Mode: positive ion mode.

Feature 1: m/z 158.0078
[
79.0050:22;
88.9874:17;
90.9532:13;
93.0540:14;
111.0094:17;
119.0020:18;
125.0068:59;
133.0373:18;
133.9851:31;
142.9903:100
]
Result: No annotation. Eluted at 38 s.

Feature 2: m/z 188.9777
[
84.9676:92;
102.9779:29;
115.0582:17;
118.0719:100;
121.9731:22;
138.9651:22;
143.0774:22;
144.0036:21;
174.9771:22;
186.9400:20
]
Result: Losses from the precursor: C3H2O3 to 102.9779. Eluted at 56 s.

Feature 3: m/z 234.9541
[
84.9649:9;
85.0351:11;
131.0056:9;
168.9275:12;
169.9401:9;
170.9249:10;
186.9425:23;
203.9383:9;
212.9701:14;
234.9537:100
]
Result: No confident match or formula. Eluted at 64 s.

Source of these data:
Organism: Mus musculus
Instrument: impact
Extract: aqueous (50% methanol)
Treatment: uninfected control
Material: ear tissue, lesion site or matched center
Time: 8 weeks post-infection
Project: Leishmania major ear infection Apr 2017
Keywords: cutaneous leishmaniasis, ear
